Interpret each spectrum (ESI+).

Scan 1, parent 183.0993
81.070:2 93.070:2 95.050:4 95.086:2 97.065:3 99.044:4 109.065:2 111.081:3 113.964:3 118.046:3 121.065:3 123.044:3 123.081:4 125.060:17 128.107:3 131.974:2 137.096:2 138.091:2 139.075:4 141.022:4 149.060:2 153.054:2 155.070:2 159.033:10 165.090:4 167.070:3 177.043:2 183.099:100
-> Mass differences fit H2O to 165.090. Low-mass fragments fit 125.060 C7H9O2+, 123.044 C7H7O2+, 111.081 C7H11O+, 109.065 C7H9O+. Formula: undetermined. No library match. Retention 57 s.

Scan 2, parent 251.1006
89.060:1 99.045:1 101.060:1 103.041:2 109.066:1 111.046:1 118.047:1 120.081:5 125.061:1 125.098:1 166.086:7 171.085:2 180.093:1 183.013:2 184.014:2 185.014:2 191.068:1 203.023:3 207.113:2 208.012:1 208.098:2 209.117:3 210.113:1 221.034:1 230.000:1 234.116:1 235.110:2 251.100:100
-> Tentative composition C10H16N2NaO4+. This scan alone may not settle the call. Retention 56 s.

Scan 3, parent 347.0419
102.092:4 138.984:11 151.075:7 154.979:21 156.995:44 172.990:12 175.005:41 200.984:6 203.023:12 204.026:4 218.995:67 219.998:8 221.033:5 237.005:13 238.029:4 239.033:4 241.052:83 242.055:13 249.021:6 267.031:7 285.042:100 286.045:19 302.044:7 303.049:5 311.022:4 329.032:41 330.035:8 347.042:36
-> Likely metal adduct ion. (p = 0.59). Retention 56 s.

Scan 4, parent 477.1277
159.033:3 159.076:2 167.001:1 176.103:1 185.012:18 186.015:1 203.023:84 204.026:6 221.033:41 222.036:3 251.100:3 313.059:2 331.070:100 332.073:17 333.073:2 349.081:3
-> Likely metal adduct ion. (p = 0.73). Retention 57 s.

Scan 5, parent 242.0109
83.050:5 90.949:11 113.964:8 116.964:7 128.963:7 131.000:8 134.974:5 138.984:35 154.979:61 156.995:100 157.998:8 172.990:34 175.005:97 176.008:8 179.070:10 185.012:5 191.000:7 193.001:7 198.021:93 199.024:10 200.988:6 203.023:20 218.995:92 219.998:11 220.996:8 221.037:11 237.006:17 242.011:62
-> Likely iron adduct ion: FeC8H12NO4+. (p = 0.91). Retention 55 s.

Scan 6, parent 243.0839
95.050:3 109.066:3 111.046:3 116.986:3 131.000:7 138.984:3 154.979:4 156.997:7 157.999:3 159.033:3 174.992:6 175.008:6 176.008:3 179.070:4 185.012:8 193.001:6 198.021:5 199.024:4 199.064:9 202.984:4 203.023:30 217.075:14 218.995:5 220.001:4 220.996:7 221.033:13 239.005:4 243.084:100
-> Ion formula C9H16NaO6+; adduct and structure open. This ion alone may not settle the call. Retention 55 s.

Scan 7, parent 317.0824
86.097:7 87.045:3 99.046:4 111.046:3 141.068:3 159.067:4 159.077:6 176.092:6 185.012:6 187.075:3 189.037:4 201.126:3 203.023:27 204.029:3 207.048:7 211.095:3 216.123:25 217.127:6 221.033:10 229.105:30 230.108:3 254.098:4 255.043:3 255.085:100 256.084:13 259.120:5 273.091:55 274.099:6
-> Low-mass fragments fit 86.097 C5H12N+. Formula: undetermined. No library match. Retention 57 s.

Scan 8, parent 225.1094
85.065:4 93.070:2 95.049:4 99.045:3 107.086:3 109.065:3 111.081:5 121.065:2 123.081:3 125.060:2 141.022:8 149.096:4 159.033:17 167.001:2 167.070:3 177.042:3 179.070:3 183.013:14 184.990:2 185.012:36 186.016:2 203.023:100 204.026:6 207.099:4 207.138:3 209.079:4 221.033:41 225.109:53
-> Ion C10H18NaO4+, likely [M+Na]+ of C10H18O4; structure open. Some main peaks are unassigned, so the spectrum may be mixed. Retention 57 s.

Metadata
Listed for the study as a whole: Homo sapiens, environmental samples
MS platform: Orbitrap (Q-Exactive)
Study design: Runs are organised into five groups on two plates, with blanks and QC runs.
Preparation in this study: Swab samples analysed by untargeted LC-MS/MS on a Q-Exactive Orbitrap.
Run details: material: swab
